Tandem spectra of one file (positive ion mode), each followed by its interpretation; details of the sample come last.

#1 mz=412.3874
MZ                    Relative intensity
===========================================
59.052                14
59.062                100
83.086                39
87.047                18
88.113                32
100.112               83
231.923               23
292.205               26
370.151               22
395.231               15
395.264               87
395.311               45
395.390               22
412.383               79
Small ions: 100.112 C6H14N+, 83.086 C6H11+. Formula: undetermined. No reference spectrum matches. It comes off at 114 s.

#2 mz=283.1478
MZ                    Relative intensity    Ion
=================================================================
96.950                8
102.968               34
114.962               100                   H4O3PS+
162.987               27
163.026               24
171.024               20
182.097               11
223.044               9
223.084               8
227.086               38                    C8H20O3PS+
241.127               6
266.111               4
266.132               4
283.149               35                    C12H28O3PS+ (precursor)
Tentative composition C12H28O3PS+. Class: Organic phosphoric acids and derivatives. It comes off at 148 s.

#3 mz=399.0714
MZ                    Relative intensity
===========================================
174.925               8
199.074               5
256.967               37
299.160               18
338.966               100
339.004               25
Likely inorganic or metal-containing ion. It comes off at 89 s.

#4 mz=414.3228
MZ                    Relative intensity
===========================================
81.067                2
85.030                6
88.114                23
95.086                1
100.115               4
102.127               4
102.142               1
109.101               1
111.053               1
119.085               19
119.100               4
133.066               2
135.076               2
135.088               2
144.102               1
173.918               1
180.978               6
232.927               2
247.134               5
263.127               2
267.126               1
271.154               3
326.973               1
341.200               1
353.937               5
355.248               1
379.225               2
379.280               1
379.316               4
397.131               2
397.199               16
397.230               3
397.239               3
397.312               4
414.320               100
Small ions: 119.085 C9H11+, 109.101 C8H13+, 102.127 C6H16N+. Formula: undetermined. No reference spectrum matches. It comes off at 53 s.

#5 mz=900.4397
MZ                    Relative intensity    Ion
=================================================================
155.067               1
173.083               2                     C11H11NO+•
217.104               3
261.128               1                     C19H17O+
261.149               1                     C16H21O3+
270.825               1
276.897               1
292.877               3
345.153               2                     C16H25O8+
389.176               4                     C28H23NO+•
433.202               11
460.666               1
477.222               2                     C36H29O+
561.247               2
605.260               1                     C24H45O17+
605.282               3                     C28H45O14+
649.303               12                    C30H49O15+
693.314               2                     C28H53O19+
693.369               2                     C33H57O15+
720.641               2
777.348               4
777.410               1                     C34H65O19+
794.320               2
794.377               1                     C36H60NO18+
802.555               2
802.866               3
821.352               2
821.389               4                     C34H63NO21+•
865.399               18                    C40H65O20+
870.578               1
883.405               4
883.440               2                     C40H69NO20+•
891.869               2
897.591               1
900.436               100                   C40H70NO21+ (precursor)
Tentative composition C40H70NO21+. It comes off at 21 s.

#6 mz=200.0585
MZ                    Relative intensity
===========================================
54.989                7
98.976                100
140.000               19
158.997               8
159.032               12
Probably not a sample metabolite as such: calcium adduct ion, CaC7H14NO3+. It comes off at 316 s.

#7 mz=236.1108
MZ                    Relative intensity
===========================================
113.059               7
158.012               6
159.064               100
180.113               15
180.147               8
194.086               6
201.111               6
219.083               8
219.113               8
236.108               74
Formula candidates: C9H18NO6+ (score 0.12, explains 25%). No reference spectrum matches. It comes off at 318 s.

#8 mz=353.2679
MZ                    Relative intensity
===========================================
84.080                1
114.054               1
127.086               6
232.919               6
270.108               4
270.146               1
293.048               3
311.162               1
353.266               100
Small ions: 127.086 C6H11N2O+, 114.054 C5H8NO2+, 84.080 C5H10N+. Formula: undetermined. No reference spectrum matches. It comes off at 170 s.

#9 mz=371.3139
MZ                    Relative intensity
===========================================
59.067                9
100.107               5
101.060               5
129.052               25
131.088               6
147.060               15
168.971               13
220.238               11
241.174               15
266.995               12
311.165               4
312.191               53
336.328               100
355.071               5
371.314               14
Tentative composition C22H43O4+. The call may need more than this one scan. Much of the strong signal is not assigned to this ion. It comes off at 130 s.

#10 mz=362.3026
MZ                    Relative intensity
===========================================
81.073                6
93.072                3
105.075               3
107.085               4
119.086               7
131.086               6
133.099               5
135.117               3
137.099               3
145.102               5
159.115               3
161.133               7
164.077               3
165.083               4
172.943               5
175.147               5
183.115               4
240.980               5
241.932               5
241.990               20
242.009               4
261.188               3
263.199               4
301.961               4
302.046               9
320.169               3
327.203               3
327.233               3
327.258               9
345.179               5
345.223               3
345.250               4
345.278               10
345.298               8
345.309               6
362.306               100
Small ions: 135.117 C10H15+, 119.086 C9H11+, 107.085 C8H11+. Formula: undetermined. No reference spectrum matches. It comes off at 255 s.

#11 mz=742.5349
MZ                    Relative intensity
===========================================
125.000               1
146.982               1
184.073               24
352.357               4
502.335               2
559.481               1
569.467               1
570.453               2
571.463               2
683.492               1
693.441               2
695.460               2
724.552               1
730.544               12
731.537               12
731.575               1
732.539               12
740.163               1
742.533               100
Tentative composition C41H77NO8P+. It comes off at 330 s.

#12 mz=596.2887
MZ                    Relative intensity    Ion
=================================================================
155.068               14
173.079               19
199.096               2                     C10H15O4+
217.106               29                    C10H17O5+
235.114               4
261.131               3                     C12H21O6+
327.146               3
345.153               9                     C16H25O8+
363.166               4
389.180               17                    C18H29O9+
433.204               41                    C20H33O10+
451.214               7                     C20H35O11+
451.246               3
561.254               46                    C26H41O13+
579.258               20
596.287               100                   C26H46NO14+ (precursor)
Tentative composition C26H46NO14+. It comes off at 20 s.
Possible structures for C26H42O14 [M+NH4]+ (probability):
- O=C(O)CCCCC(=O)OCCOCCOC(=O)CCCCC(=O)OCCOCCOC(=O)CCCCC(=O)O (in silico) (0.22)
- something else (0.78)

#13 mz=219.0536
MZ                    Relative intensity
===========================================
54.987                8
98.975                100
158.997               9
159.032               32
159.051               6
Likely metal adduct ion. It comes off at 190 s.

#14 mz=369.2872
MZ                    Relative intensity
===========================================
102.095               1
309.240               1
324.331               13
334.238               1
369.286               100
Tentative composition C22H38N2NaO+. Another ion of the same compound would help confirm this. It comes off at 195 s.

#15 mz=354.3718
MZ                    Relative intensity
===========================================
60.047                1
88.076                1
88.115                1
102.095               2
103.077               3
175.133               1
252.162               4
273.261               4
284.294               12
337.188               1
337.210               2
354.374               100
Likely formula C23H47NO ([M+H]+, ion C23H48NO+). It comes off at 305 s.

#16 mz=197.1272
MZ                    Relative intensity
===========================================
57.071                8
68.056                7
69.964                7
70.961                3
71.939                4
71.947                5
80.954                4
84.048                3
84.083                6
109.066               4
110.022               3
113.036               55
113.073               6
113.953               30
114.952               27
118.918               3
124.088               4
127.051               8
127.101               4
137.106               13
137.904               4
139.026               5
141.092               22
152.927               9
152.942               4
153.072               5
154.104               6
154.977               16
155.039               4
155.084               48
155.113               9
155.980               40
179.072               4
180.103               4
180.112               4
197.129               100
Tentative composition C10H17N2O2+. The call may need more than this one scan. Much of the strong signal is not assigned to this ion. It comes off at 183 s.

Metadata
Source: Homo sapiens
Sample metadata: material: plasma
Dataset: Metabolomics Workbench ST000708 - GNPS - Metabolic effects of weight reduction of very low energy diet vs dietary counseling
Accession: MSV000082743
